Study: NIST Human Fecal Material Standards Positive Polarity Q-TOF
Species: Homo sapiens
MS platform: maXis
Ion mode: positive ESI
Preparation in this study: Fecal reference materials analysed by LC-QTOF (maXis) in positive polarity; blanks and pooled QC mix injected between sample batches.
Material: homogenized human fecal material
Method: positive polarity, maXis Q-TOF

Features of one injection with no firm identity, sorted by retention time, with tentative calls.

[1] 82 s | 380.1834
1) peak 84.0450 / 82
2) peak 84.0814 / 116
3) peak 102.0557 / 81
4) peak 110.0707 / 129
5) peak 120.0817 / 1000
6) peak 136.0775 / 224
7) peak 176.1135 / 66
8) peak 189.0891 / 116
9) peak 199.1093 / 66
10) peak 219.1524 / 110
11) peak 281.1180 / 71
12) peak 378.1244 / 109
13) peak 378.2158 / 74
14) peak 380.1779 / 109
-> Ion C18H26N3O6+, likely [M+H]+ of C18H25N3O6; structure open.
Chance of each structure for C18H25N3O6 [M+H]+: Val-Phe-Asp, CC(C)C(N)C(=O)NC(Cc1ccccc1)C(=O)NC(CC(=O)O)C(=O)O (0.20); none of these (0.80)

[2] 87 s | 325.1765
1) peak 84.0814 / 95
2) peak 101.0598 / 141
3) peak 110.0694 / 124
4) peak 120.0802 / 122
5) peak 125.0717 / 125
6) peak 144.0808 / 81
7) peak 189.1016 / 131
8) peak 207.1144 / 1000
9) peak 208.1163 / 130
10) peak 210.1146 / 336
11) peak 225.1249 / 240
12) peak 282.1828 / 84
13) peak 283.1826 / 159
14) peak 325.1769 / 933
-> Ion formula probably C16H25N2O5+. This scan alone may not settle the call.

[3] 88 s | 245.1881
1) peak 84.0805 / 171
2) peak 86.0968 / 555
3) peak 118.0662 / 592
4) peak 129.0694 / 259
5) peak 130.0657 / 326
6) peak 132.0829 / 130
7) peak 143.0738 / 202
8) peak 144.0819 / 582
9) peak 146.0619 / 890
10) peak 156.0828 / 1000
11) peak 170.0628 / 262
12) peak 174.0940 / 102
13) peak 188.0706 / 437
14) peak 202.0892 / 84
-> Ion formula probably C12H25N2O3+. This scan alone may not settle the call. Much of the strong signal is not assigned to this ion.

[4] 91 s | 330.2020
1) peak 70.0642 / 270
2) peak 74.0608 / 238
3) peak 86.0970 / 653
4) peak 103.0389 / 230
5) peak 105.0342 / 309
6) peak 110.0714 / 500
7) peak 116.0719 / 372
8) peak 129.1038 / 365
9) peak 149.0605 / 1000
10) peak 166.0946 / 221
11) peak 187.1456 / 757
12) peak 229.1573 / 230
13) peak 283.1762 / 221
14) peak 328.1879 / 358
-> Ion C15H28N3O5+, likely [M+H]+ of C15H27N3O5; structure open. This scan alone may not settle the call.

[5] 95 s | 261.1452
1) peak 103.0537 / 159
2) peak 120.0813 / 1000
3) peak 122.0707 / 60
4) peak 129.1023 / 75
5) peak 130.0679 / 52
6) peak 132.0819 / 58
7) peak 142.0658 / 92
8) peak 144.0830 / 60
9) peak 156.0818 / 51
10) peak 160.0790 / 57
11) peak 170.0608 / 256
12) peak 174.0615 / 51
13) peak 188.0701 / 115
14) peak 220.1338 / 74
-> Candidate ion formulas, none certain: C11H21N2O5+ 0.18. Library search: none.

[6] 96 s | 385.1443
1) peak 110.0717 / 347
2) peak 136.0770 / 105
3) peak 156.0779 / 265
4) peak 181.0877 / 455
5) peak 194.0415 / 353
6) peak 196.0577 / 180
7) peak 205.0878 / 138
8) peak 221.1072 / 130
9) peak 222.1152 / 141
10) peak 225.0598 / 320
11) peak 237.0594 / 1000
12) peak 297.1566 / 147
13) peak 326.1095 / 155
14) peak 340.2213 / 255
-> Ion formula probably C17H25N2O6S+. This scan alone may not settle the call.

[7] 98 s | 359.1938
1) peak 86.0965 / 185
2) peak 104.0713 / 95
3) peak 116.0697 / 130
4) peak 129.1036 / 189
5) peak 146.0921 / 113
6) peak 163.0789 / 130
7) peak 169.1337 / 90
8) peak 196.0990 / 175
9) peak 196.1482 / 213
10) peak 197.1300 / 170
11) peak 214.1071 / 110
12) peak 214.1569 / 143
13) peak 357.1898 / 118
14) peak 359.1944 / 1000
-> Fragments with one fitting formula: 116.0697 C5H10NO2+, 104.0713 C4H10NO2+, 86.0965 C5H12N+. Commonly read as 86.0965 (leucine or isoleucine immonium), though other structures fit. Candidate ion formulas, none certain: C15H27N4O6+ 0.25. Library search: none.

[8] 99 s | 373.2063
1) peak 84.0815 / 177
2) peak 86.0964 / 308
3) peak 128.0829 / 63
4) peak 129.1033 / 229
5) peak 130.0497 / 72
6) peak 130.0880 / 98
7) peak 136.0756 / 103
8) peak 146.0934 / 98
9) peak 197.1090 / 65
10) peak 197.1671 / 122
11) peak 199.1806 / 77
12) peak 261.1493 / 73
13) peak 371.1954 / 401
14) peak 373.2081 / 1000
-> Fragments with one fitting formula: 86.0964 C5H12N+, 84.0815 C5H10N+. Commonly read as 86.0964 (leucine or isoleucine immonium), 84.0815 (lysine or pipecolate immonium), though other structures fit. Formula: undetermined. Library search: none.

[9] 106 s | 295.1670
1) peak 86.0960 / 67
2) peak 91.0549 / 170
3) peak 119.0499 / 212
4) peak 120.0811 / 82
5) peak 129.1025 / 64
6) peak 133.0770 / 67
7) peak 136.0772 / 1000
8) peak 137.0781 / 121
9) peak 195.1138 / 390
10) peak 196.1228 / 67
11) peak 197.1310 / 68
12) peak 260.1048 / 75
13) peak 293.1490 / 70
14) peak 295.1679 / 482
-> [M+H]+ of C15H22N2O4; probably H-Tyr-Leu-OH, CC(C)CC(NC(=O)C(N)Cc1ccc(O)cc1)C(=O)O or a near isomer.
Chance of each structure for C15H22N2O4 [M+H]+: H-Tyr-Ile-OH, CCC(C)C(NC(=O)C(N)Cc1ccc(O)cc1)C(=O)O (0.15); H-Tyr-Leu-OH, CC(C)CC(NC(=O)C(N)Cc1ccc(O)cc1)C(=O)O (0.09); none of these (0.76)

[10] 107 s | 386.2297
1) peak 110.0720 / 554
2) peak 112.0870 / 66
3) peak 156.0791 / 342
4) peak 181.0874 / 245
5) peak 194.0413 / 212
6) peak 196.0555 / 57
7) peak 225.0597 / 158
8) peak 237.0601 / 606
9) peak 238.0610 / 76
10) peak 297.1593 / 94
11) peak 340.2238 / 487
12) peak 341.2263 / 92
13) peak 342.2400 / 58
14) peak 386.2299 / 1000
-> Losses from the precursor: CH2O2 to 340.2238. Ion formula probably C18H32N3O6+. This scan alone may not settle the call.

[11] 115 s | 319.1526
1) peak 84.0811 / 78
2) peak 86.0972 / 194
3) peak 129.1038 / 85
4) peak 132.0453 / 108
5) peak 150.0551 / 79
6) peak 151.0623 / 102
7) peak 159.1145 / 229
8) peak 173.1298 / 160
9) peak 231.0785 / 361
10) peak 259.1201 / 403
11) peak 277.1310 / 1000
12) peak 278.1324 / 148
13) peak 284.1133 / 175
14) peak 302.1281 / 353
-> Losses from the precursor: NH3 to 302.1281. Ion formula probably C14H19N6O3+. This scan alone may not settle the call.

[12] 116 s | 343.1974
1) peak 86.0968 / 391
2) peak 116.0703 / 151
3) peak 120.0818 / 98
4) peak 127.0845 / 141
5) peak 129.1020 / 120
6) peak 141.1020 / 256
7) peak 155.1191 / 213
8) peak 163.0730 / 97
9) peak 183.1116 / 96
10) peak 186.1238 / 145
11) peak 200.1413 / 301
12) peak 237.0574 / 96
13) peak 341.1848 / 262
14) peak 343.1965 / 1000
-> Ion C15H27N4O5+, likely [M+H]+ of C15H26N4O5; structure open. This scan alone may not settle the call.
Chance of each structure for C15H26N4O5 [M+H]+: Asn-Ile-Pro, CCC(C)C(NC(=O)C(N)CC(N)=O)C(=O)N1CCCC1C(=O)O (0.13); Asn-Leu-Pro, CC(C)CC(NC(=O)C(N)CC(N)=O)C(=O)N1CCCC1C(=O)O (0.03); none of these (0.84)

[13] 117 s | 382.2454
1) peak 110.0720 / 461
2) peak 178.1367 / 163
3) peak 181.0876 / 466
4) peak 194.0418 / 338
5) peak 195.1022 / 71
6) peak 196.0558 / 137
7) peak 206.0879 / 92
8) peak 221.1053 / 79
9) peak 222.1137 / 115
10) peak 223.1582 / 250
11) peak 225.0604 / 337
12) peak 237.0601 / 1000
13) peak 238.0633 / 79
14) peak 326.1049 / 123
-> Ion formula C18H32N5O4+; adduct and structure open. This scan alone may not settle the call.

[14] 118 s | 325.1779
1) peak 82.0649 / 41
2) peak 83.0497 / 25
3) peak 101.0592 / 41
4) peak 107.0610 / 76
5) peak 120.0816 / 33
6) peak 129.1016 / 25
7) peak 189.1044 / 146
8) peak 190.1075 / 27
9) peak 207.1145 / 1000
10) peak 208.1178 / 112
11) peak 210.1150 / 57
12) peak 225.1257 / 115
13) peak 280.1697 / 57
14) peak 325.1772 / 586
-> Ion C16H25N2O5+, likely [M+H]+ of C16H24N2O5; structure open. This scan alone may not settle the call.

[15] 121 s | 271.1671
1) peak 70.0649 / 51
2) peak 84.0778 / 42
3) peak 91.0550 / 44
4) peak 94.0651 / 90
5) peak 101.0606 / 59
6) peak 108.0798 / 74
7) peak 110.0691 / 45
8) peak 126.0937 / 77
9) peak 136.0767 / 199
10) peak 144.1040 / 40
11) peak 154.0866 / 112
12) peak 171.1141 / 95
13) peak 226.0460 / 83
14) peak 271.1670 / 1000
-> Ion C13H23N2O4+, likely [M+H]+ of C13H22N2O4; structure open.
Chance of each structure for C13H22N2O4 [M+H]+: O=C(O)CCCCN=CCC=NCCCCC(=O)O (in silico) (0.10); none of these (0.90)

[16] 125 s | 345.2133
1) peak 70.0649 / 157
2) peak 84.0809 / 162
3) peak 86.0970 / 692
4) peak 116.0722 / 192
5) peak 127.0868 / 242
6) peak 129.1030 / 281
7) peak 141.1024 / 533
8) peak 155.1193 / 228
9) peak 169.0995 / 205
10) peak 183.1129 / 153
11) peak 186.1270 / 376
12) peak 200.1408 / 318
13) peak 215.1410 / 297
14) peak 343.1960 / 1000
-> Ion C15H29N4O5+, likely [M+H]+ of C15H28N4O5; structure open.

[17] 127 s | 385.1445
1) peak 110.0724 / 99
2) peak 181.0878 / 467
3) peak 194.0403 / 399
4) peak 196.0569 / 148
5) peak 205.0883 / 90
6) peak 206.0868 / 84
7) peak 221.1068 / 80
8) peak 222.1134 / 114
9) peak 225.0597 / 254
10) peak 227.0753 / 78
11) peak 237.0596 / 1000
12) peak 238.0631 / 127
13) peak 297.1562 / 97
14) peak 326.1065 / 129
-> Ion formula probably C17H25N2O6S+.

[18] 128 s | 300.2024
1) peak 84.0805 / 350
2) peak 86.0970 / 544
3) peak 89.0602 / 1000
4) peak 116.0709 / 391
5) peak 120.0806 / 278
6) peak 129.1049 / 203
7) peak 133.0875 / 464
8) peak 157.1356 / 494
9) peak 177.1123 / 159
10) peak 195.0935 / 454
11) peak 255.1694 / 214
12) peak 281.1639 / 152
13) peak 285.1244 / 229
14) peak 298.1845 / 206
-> Fragments with one fitting formula: 116.0709 C5H10NO2+, 89.0602 C4H9O2+, 86.0970 C5H12N+. Commonly read as 89.0602 (polyethylene glycol unit), 86.0970 (leucine or isoleucine immonium), though other structures fit. Formula: undetermined. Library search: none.

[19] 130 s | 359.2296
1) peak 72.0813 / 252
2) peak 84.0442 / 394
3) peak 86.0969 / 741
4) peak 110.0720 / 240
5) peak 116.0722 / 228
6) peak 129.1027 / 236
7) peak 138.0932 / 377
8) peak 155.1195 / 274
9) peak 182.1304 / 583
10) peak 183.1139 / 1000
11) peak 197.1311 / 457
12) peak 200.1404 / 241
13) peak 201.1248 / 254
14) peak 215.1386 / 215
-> Tentatively Gln-Val-Leu, CC(C)CC(NC(=O)C(NC(=O)C(N)CCC(N)=O)C(C)C)C(=O)O or a related isomer (C16H30N4O5, [M+H]+).
Chance of each structure for C16H30N4O5 [M+H]+: Gln-Val-Leu, CC(C)CC(NC(=O)C(NC(=O)C(N)CCC(N)=O)C(C)C)C(=O)O (0.28); Gln-Val-Ile, CCC(C)C(NC(=O)C(NC(=O)C(N)CCC(N)=O)C(C)C)C(=O)O (0.08); none of these (0.64)

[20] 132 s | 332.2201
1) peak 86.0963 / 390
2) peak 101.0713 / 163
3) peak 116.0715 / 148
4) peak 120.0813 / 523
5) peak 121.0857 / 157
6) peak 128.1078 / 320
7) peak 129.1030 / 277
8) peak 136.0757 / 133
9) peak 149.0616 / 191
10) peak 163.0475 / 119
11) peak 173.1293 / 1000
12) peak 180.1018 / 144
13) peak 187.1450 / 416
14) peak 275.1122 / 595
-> Ion C15H30N3O5+, likely [M+H]+ of C15H29N3O5; structure open.
Chance of each structure for C15H29N3O5 [M+H]+: Thr-Val-Ile, CCC(C)C(NC(=O)C(NC(=O)C(N)C(C)O)C(C)C)C(=O)O (0.19); Thr-Val-Leu, CC(C)CC(NC(=O)C(NC(=O)C(N)C(C)O)C(C)C)C(=O)O (0.17); none of these (0.64)

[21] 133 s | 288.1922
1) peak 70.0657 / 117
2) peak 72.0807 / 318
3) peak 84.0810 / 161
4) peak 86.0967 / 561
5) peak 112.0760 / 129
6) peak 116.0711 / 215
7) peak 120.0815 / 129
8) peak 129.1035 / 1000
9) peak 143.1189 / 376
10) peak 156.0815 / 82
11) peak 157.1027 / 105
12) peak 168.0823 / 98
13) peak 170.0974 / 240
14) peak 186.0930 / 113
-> Ion C13H26N3O4+, likely [M+H]+ of C13H25N3O4; structure open.

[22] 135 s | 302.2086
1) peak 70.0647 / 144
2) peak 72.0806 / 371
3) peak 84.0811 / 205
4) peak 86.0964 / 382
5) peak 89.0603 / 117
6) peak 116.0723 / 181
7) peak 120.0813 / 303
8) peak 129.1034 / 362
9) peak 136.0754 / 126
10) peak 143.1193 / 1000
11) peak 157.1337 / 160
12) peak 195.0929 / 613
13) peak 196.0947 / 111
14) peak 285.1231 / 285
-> Ion C14H28N3O4+, likely [M+H]+ of C14H27N3O4; structure open. This scan alone may not settle the call.
Chance of each structure for C14H27N3O4 [M+H]+: Ala-Leu-Val, CC(C)CC(NC(=O)C(C)N)C(=O)NC(C(=O)O)C(C)C (0.10); Ala-Ile-Val, CCC(C)C(NC(=O)C(C)N)C(=O)NC(C(=O)O)C(C)C (0.09); none of these (0.81)

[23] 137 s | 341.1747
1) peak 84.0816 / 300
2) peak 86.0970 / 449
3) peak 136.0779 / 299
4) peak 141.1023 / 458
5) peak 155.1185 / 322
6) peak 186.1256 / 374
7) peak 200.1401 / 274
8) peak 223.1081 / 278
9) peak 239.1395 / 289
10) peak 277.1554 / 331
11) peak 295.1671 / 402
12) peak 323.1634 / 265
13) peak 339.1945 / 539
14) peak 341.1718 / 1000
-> Losses from the precursor: H2O to 323.1634, CH2O2 to 295.1671. Ion formula probably C16H25N2O6+. This scan alone may not settle the call.

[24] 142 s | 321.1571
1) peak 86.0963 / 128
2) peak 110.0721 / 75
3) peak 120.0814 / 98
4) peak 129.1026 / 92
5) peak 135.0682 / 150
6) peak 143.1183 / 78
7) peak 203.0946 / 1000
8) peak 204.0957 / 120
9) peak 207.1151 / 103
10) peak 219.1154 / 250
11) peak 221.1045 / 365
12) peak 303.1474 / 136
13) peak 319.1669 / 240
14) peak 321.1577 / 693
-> Losses from the precursor: H2O to 303.1474. Ion formula probably C15H21N4O4+.

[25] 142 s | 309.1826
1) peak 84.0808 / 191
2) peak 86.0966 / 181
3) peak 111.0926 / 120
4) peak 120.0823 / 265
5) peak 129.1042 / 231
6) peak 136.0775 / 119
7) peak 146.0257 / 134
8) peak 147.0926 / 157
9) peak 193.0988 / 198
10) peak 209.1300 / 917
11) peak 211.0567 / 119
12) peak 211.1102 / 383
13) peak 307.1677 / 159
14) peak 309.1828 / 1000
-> Fragments with one fitting formula: 86.0966 C5H12N+, 84.0808 C5H10N+. Commonly read as 86.0966 (leucine or isoleucine immonium), 84.0808 (lysine or pipecolate immonium), though other structures fit. Candidate ion formulas, none certain: C16H25N2O4+ 0.32. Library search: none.

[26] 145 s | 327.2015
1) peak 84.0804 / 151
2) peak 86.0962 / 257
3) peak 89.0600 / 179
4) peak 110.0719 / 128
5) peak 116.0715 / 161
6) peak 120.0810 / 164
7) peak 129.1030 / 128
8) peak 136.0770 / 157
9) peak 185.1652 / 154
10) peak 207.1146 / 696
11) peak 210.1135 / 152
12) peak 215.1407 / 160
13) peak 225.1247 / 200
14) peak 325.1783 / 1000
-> Fragments with one fitting formula: 116.0715 C5H10NO2+, 89.0600 C4H9O2+, 86.0962 C5H12N+. Commonly read as 89.0600 (polyethylene glycol unit), 86.0962 (leucine or isoleucine immonium), though other structures fit. Formula: undetermined. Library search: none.

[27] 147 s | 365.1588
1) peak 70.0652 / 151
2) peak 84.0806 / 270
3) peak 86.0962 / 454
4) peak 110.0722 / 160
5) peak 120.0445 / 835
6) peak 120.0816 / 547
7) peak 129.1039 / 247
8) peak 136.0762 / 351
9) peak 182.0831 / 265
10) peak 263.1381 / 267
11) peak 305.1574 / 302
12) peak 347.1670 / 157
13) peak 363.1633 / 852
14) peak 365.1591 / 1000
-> Fragments with one fitting formula: 86.0962 C5H12N+, 84.0806 C5H10N+, 70.0652 C4H8N+. Commonly read as 86.0962 (leucine or isoleucine immonium), 84.0806 (lysine or pipecolate immonium), 70.0652 (proline immonium), though other structures fit. Formula: undetermined. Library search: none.

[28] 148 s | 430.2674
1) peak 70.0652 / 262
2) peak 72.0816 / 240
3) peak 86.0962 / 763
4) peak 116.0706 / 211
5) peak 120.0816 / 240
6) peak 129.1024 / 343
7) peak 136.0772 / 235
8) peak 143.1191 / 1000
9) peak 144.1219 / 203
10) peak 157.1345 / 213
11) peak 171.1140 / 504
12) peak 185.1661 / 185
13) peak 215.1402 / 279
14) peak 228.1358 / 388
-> Ion C19H36N5O6+, likely [M+H]+ of C19H35N5O6; structure open.

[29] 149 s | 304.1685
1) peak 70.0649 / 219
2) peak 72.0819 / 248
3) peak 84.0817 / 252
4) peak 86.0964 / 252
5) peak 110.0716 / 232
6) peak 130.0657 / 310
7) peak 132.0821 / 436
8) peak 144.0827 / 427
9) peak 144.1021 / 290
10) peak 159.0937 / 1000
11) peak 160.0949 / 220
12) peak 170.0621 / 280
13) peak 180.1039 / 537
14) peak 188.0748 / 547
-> [M+H]+ of C16H21N3O3; probably Val-trp, CC(C)C(N)C(=O)NC(Cc1c[nH]c2ccccc12)C(=O)O or a near isomer.
Chance of each structure: Val-trp, CC(C)C(N)C(=O)NC(Cc1c[nH]c2ccccc12)C(=O)O as [M+H]+ (0.24); 2-(2-aminopentanoylamino)-3-(1H-indol-3-yl)propanoic acid, CCCC(N)C(=O)NC(Cc1c[nH]c2ccccc12)C(=O)O as [M+H]+ (0.09); tryptophylvaline, CC(C)C(NC(=O)C(N)Cc1c[nH]c2ccccc12)C(=O)O as [M+H]+ (0.08); CC(=O)C=C(C)NC(Cc1c[nH]c2ccccc12)C(=O)O as [M+NH4]+ (0.05); none of these (0.54)
